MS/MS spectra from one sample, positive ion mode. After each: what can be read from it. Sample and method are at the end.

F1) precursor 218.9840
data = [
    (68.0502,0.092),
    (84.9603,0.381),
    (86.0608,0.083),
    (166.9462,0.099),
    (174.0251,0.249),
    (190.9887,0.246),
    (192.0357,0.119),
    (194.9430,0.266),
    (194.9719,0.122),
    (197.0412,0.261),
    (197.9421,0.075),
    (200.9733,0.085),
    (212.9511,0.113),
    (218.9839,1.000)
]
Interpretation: Best ion formula, uncertain: C7H4N2NaO3S+. The call may need more than this one scan. tR 0.5 min.

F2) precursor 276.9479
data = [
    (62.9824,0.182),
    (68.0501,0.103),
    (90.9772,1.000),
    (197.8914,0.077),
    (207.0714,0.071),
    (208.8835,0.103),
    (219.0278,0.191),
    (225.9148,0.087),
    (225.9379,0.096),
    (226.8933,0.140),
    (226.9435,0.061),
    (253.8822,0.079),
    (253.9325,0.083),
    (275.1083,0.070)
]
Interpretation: Reads as inorganic or metal-containing ion. Estimated probability 0.65. tR 0.5 min.

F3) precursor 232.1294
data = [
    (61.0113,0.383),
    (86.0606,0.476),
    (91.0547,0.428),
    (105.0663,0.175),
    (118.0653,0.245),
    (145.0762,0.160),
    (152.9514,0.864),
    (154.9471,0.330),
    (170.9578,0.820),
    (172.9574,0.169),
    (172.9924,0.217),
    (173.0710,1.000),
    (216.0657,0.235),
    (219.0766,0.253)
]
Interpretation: Composition C9H18N3O4+; not identified further. This scan alone may not settle the call. Much of the strong signal is not assigned to this ion. tR 0.7 min.

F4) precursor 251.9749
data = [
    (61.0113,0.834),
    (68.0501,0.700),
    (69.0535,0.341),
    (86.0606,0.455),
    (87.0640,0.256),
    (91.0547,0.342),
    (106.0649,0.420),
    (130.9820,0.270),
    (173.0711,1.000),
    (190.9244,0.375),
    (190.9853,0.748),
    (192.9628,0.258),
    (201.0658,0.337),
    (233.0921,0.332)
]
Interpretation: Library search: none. No formula scored well. tR 0.7 min.

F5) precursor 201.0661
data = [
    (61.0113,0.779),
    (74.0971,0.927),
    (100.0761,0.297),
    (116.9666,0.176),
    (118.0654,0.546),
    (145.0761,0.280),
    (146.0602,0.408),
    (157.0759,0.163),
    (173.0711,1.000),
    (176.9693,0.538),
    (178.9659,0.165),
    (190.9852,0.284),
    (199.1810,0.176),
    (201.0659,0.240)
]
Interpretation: Composition C11H9N2O2+; not identified further. Much of the strong signal is not assigned to this ion. tR 0.9 min.

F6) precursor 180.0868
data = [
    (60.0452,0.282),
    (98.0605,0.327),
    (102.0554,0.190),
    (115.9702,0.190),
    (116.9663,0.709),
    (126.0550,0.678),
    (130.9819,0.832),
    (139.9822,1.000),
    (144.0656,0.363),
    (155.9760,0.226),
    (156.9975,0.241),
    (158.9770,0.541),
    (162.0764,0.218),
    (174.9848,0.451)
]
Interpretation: C6H14NO5+; most likely C6H13NO5 as [M+H]+. No structure assigned. Much of the strong signal is not assigned to this ion. tR 1.7 min.

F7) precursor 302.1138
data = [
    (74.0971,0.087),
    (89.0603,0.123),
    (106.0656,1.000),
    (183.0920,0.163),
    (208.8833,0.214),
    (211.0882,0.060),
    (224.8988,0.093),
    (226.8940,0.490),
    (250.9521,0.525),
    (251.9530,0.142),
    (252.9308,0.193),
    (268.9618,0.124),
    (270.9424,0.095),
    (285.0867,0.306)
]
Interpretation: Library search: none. No formula scored well. Losses from the precursor: NH3 to 285.0867. Low-mass fragments fit 106.0656 C7H8N+, 89.0603 C4H9O2+. tR 2.3 min.

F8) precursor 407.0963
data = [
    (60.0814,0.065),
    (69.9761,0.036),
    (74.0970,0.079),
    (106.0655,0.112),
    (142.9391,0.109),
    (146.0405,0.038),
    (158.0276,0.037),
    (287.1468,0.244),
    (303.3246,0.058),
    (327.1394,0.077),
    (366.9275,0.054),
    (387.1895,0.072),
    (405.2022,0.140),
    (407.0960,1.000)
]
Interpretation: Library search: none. No formula scored well. Losses from the precursor: SO3 to 327.1394. Low-mass fragments fit 106.0655 C7H8N+, 74.0970 C4H12N+. tR 2.4 min.

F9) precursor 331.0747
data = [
    (68.0502,0.236,"C4H6N+"),
    (91.0548,0.153,"C7H7+"),
    (106.0656,1.000,"C7H8N+"),
    (114.0012,0.409,"C4H4NOS+"),
    (114.0553,0.103,"C5H8NO2+"),
    (118.0656,0.122,"C8H8N+"),
    (119.0496,0.107,"C8H7O+"),
    (139.0320,0.127,"C6H7N2S+"),
    (158.0269,0.089,"C6H8NO2S+"),
    (164.0537,0.154,"C9H10NS+"),
    (174.0547,0.230,"C10H8NO2+"),
    (192.0479,0.324,"C10H10NOS+"),
    (213.0323,0.099,"C8H9N2O3S+"),
    (257.0750,0.095,"C14H13N2OS+ loss of C2H2O3")
]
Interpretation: C16H15N2O4S+; most likely C16H14N2O4S as [M+H]+. No structure assigned. Estimated probability 0.75. tR 2.4 min.

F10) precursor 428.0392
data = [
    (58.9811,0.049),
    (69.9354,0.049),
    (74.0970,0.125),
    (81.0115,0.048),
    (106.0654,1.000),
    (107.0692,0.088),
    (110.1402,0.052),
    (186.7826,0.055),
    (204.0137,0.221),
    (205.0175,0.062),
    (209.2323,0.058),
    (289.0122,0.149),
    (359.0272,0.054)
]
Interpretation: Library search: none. Ranked ion formulas (unconfirmed): C15H14N3O10S+ (68% of fragment height). Low-mass fragments fit 106.0654 C7H8N+, 74.0970 C4H12N+. tR 2.4 min.

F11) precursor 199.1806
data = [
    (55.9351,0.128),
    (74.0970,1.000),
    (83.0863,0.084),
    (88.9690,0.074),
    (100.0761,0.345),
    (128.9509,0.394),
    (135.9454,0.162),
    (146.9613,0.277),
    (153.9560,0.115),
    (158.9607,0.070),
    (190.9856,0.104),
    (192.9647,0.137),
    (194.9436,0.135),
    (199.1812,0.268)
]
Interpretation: C11H23N2O+; most likely C11H22N2O as [M+H]+. No structure assigned. tR 2.4 min.

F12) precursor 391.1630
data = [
    (74.0970,0.445,"C4H12N+"),
    (89.0602,1.000),
    (90.0635,0.259),
    (133.0863,0.407),
    (134.0904,0.188),
    (149.0240,0.155,"C8H5O3+"),
    (391.1655,0.622,"C21H24N2NaO4+ precursor")
]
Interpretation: C21H24N2NaO4+; most likely C21H24N2O4 as [M+Na]+. No structure assigned. This ion alone may not settle the call. Estimated probability 0.89. tR 2.8 min.

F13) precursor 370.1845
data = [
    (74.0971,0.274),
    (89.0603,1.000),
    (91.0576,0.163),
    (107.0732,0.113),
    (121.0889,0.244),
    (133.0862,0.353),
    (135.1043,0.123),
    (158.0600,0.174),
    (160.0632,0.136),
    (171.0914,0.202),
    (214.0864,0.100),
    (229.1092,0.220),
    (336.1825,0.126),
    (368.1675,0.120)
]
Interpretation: Best ion formula, uncertain: C21H25N2O4+. The selected precursor is its M+1 isotope peak. Estimated probability 0.70. tR 3.1 min.

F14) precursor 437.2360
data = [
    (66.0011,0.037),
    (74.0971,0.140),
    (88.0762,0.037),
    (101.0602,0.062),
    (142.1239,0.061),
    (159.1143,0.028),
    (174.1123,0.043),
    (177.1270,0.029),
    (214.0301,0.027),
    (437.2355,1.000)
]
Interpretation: Composition C18H38NaO10+; not identified further. This ion alone may not settle the call. tR 3.1 min.

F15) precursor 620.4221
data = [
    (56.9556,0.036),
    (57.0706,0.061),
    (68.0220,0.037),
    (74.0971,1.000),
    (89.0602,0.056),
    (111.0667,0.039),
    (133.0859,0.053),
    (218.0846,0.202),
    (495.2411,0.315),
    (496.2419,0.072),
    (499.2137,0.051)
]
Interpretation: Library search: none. No formula scored well. Low-mass fragments fit 133.0859 C6H13O3+, 89.0602 C4H9O2+. tR 3.8 min.

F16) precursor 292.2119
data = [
    (57.0705,0.109,"C4H9+"),
    (74.0971,1.000,"C4H12N+"),
    (93.0703,0.061,"C7H9+"),
    (94.9877,0.055),
    (101.0601,0.091,"C5H9O2+"),
    (141.0701,0.805,"C11H9+"),
    (141.0814,0.102),
    (142.0734,0.082),
    (149.0235,0.104),
    (186.0920,0.140)
]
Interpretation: Best ion formula, uncertain: C14H30NO5+. This ion alone may not settle the call. Estimated probability 0.84. tR 3.8 min.

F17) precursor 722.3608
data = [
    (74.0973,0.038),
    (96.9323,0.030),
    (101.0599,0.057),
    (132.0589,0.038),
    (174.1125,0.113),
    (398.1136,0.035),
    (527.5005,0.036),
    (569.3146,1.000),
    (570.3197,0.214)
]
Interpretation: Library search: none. No formula scored well. Low-mass fragments fit 174.1125 C8H16NO3+, 101.0599 C5H9O2+. tR 4.1 min.

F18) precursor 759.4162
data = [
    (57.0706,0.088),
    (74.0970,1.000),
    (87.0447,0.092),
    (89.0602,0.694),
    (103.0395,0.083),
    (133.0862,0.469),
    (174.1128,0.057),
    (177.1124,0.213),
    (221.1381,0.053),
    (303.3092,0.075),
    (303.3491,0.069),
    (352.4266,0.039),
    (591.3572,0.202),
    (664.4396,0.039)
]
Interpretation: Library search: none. No formula scored well. Low-mass fragments fit 174.1128 C8H16NO3+, 133.0862 C6H13O3+, 103.0395 C4H7O3+, 89.0602 C4H9O2+. tR 4.2 min.

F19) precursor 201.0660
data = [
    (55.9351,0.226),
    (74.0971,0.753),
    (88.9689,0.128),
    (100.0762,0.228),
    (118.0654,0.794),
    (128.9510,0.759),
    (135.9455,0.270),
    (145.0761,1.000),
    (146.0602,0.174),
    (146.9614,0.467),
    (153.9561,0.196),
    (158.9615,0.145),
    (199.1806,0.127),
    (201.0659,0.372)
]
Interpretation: Composition C11H9N2O2+; not identified further. Possibly formed in the source. Much of the strong signal is not assigned to this ion. tR 4.3 min.

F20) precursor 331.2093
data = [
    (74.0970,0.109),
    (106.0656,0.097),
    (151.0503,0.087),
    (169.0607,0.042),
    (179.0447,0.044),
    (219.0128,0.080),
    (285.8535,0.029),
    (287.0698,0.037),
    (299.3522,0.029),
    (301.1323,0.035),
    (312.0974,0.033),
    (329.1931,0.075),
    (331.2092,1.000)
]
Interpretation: Composition C15H32NaO6+; not identified further. This ion alone may not settle the call. tR 4.7 min.

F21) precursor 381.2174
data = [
    (59.0498,0.094,"C3H7O+"),
    (74.0970,0.635,"C4H12N+"),
    (89.0601,0.317),
    (93.0704,0.328,"C7H9+"),
    (122.0968,0.367,"C8H12N+"),
    (144.0809,1.000,"C10H10N+"),
    (165.0914,0.125,"C10H13O2+"),
    (168.0813,0.167,"C12H10N+"),
    (196.0758,0.093,"C13H10NO+"),
    (221.8618,0.103),
    (228.1018,0.111,"C14H14NO2+"),
    (347.0504,0.221),
    (362.0738,0.233),
    (381.2181,0.180,"C23H29N2O3+ precursor")
]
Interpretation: C23H29N2O3+; most likely C23H28N2O3 as [M+H]+. No structure assigned. Estimated probability 0.87. tR 4.7 min.

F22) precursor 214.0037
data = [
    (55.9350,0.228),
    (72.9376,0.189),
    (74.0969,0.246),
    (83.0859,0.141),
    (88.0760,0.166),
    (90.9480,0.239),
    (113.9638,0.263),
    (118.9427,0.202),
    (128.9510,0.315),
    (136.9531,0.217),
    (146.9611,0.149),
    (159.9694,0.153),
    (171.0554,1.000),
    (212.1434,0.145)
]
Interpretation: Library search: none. No formula scored well. tR 4.8 min.

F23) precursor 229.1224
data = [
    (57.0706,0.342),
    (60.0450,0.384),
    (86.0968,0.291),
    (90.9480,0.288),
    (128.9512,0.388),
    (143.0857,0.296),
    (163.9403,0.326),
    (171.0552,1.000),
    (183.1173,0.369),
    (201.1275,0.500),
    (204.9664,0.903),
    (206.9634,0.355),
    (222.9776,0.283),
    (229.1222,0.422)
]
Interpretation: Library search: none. No formula scored well. Losses from the precursor: CO to 201.1275, CH2O2 to 183.1173. Low-mass fragments fit 171.0552 C10H7N2O+, 143.0857 C11H11+, 86.0968 C5H12N+. tR 4.9 min.

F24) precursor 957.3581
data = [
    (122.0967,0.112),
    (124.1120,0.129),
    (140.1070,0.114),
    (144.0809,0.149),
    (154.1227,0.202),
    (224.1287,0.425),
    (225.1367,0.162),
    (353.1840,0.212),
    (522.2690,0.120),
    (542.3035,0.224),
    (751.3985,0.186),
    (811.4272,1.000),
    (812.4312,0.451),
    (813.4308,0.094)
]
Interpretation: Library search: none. No formula scored well. Low-mass fragments fit 154.1227 C9H16NO+, 144.0809 C10H10N+, 140.1070 C8H14NO+, 124.1120 C8H14N+, 122.0967 C8H12N+. tR 5.1 min.

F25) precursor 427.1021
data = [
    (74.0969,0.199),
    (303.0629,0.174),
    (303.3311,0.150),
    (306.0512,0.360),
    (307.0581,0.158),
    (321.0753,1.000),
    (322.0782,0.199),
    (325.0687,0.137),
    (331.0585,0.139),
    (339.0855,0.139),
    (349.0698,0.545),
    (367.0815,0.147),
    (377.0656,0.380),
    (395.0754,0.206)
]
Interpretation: C22H19O9+; most likely C22H18O9 as [M+H]+. No structure assigned. tR 5.2 min.

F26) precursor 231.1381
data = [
    (105.0701,0.153,"C8H9+"),
    (129.0701,0.141,"C10H9+"),
    (131.0857,0.233,"C10H11+"),
    (143.0854,0.279,"C11H11+ loss of C4H8O2"),
    (145.1018,0.216,"C11H13+ loss of C4H6O2"),
    (157.1018,0.222,"C12H13+ loss of C3H6O2"),
    (159.1164,0.198,"C12H15+ loss of C3H4O2"),
    (171.0554,0.276),
    (174.1274,0.141),
    (175.0754,0.135,"C11H11O2+ loss of C4H8"),
    (185.1327,1.000,"C14H17+ loss of CH2O2"),
    (186.1360,0.146),
    (208.9594,0.407),
    (231.1382,0.450,"C15H19O2+ precursor")
]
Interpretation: C15H19O2+; most likely C15H18O2 as [M+H]+. No structure assigned. Estimated probability 0.79. tR 5.5 min.
Possible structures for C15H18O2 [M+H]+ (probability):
- Dehydrocostus lactone, C=C1C(=O)OC2C1CCC(=C)C1CCC(=C)C12, p=0.46
- C=C1C(=O)OC2C1CCC1(C)C3CC3C(=C)C21, p=0.10
- none of these, p=0.44

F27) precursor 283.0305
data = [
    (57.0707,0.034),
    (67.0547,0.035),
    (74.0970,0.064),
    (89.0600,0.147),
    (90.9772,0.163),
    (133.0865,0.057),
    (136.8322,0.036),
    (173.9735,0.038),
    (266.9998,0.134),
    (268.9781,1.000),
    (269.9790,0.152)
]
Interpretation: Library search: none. No formula scored well. Low-mass fragments fit 74.0970 C4H12N+. tR 5.5 min.

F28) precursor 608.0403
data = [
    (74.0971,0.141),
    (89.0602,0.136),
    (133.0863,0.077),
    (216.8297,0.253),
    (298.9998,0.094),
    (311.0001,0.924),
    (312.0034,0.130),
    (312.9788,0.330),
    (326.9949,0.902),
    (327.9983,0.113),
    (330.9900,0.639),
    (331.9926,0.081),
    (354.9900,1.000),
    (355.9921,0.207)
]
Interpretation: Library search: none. No formula scored well. Low-mass fragments fit 133.0863 C6H13O3+, 89.0602 C4H9O2+. tR 5.6 min.

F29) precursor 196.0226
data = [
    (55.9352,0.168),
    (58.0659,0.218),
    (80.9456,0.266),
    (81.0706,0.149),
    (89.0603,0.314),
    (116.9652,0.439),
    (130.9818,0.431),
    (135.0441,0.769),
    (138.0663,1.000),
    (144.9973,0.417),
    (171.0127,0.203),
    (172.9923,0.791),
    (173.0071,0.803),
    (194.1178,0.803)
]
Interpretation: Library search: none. No formula scored well. tR 5.6 min.

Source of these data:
Mass spectrometer: Q Exactive HF
Preparation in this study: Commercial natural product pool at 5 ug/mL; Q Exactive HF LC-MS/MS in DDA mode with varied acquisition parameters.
Run details: material: commercial natural products pool; dose: 5 ug/mL; method: DDA, isolation window setting 4
Data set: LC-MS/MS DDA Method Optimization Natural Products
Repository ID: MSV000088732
